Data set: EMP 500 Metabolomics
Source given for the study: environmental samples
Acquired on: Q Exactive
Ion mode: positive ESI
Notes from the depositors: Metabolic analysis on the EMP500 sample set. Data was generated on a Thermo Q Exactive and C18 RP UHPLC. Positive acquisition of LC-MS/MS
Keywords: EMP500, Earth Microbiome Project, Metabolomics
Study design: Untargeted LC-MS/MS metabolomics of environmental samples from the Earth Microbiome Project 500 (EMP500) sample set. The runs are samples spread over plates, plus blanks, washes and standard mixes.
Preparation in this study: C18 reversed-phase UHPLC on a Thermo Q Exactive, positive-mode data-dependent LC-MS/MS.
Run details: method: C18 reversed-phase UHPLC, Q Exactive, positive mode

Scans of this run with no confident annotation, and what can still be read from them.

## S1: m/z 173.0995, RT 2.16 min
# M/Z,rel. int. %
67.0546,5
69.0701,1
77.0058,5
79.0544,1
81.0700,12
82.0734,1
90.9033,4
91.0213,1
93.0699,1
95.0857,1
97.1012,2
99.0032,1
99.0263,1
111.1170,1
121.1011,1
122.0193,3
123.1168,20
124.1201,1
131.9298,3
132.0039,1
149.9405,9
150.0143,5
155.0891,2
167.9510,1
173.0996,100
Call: Peaks explained: 123.1168 C9H15+, 81.0700 C6H9+, 77.0058 C2H5OS+, 67.0546 C5H7+. C9H17OS+; most likely C9H16OS as [M+H]+. No structure assigned.

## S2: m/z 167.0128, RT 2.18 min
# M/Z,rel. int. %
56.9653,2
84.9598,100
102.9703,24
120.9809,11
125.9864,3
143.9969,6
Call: Reads as calcium adduct ion (CaC5H7N2O2+).

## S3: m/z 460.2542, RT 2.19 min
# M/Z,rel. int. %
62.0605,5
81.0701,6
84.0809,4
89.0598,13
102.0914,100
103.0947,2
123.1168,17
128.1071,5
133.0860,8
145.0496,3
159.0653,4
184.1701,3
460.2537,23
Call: Tentative composition C22H38NO9+. A better scan would help confirm this.

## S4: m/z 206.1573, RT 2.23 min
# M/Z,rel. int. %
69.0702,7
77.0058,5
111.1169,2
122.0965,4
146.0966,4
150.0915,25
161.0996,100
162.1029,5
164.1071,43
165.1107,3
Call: Tentative composition C10H24NOS+. Another ion of the same compound would help confirm this.

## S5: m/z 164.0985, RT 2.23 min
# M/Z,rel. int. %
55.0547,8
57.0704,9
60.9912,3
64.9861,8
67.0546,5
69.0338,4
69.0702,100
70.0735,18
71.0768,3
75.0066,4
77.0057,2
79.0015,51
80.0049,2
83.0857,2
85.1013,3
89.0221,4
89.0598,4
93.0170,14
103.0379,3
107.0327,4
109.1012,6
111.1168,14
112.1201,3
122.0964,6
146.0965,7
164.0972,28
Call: Unknown.

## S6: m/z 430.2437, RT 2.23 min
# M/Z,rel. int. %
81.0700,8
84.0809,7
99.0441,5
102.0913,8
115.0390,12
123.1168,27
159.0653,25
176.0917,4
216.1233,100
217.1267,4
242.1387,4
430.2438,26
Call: Assigned ions: 216.1233 C10H18NO4+, 159.0653 C7H11O4+, 123.1168 C9H15+. [M+H]+ of C21H35NO8, probably COC(=O)CCC(=O)OCCN1C(C)(C)CC(OC(=O)CCC(=O)OC)CC1(C)C. Likely class: Carboxylic acids and derivatives.
Ranked candidates for C21H35NO8 [M+H]+: COC(=O)CCC(=O)OCCN1C(C)(C)CC(OC(=O)CCC(=O)OC)CC1(C)C, p=0.78; not listed, p=0.22

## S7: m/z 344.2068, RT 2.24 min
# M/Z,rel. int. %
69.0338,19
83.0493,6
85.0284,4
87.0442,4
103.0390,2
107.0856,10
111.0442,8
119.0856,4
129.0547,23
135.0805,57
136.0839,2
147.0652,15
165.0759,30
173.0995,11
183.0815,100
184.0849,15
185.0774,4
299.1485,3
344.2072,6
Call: Tentative composition C17H30NO6+.

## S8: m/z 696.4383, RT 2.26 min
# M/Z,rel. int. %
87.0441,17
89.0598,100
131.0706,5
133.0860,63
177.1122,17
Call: Fragment formulas: 177.1122 C8H17O4+, 133.0860 C6H13O3+, 89.0598 C4H9O2+. [M+NH4]+ of C30H62O16, probably HO-PEG15-OH, OCCOCCOCCOCCOCCOCCOCCOCCOCCOCCOCCOCCOCCOCCOCCO. Likely class: Organooxygen compounds.
Ranked candidates for C30H62O16 [M+NH4]+: HO-PEG15-OH, OCCOCCOCCOCCOCCOCCOCCOCCOCCOCCOCCOCCOCCOCCOCCO, p=0.89; not listed, p=0.11

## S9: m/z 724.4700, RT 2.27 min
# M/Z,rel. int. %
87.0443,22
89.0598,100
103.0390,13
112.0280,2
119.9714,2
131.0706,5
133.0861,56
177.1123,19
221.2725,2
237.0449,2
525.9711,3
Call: Fragments: 133.0861 C6H13O3+, 89.0598 C4H9O2+, 87.0443 C4H7O2+. Tentative composition C32H70NO16+.
Ranked candidates for C32H66O16 [M+NH4]+: OCCOCCOCCOCCOCCOCCOCCOCCCCOCCOCCOCCOCCOCCOCCOCCO (in silico), p=0.11; CCOCCOCCOCCOCCOCCOCCOCCOCCOCCOCCOCCOCCOCCOCCOCCO, p=0.04; not listed, p=0.85

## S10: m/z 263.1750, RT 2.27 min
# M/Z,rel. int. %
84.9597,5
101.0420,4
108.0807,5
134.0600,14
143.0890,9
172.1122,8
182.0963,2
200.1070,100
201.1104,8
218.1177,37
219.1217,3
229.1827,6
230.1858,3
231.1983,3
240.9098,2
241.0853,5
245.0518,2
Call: Tentative composition C15H23N2O2+.

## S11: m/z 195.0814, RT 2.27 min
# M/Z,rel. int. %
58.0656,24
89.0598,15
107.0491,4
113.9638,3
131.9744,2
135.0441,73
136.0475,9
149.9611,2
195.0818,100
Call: The ion is C9H16NaOS+. Another ion of the same compound would help confirm this.

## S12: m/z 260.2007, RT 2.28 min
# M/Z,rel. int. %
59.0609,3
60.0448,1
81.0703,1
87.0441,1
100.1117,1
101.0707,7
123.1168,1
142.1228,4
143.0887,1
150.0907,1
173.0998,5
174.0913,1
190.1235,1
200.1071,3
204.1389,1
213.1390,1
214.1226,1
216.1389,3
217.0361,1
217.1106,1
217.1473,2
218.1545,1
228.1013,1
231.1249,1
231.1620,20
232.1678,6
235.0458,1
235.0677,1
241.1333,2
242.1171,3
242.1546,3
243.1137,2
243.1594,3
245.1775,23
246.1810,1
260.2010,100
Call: By mass alone: 142.1228 C8H16NO+, 123.1168 C9H15+, 81.0703 C6H9+, 60.0448 C2H6NO+, 59.0609 C2H7N2+.

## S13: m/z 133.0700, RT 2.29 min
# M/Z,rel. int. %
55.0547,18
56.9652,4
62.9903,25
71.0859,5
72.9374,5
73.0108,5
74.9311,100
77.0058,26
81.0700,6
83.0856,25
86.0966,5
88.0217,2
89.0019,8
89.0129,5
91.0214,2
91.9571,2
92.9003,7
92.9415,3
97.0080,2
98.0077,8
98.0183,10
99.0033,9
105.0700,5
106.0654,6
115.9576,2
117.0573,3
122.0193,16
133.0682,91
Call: Fragment formulas: 83.0856 C6H11+, 77.0058 C2H5OS+, 62.9903 CH3OS+, 55.0547 C4H7+. C6H13OS+; most likely C6H12OS as [M+H]+. No structure assigned.

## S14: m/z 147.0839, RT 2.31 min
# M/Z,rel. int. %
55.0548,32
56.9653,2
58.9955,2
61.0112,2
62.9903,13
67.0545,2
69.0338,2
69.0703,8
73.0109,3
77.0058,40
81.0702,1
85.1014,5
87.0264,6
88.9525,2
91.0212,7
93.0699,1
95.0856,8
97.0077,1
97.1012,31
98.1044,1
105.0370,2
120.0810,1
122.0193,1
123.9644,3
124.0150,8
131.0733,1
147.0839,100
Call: Peaks explained: 97.1012 C7H13+, 77.0058 C2H5OS+, 62.9903 CH3OS+, 55.0548 C4H7+. C7H15OS+; most likely C7H14OS as [M+H]+. No structure assigned.

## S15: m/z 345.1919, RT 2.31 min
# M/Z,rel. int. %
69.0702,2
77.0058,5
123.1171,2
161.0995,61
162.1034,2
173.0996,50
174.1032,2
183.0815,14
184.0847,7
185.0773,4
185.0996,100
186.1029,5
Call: Tentative composition C21H26N2NaO+. Another ion of the same compound would help confirm this. Some main peaks are unassigned, so the spectrum may be mixed.

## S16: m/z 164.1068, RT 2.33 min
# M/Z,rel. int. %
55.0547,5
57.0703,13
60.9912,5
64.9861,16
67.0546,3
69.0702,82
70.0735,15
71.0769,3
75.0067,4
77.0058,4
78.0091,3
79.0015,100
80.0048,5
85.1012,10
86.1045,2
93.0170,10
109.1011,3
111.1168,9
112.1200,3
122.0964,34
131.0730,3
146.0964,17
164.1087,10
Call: Main product ions: 146.0964 C10H12N+, 122.0964 C8H12N+, 69.0702 C5H9+. C10H14NO+; most likely C10H13NO as [M+H]+. No structure assigned.
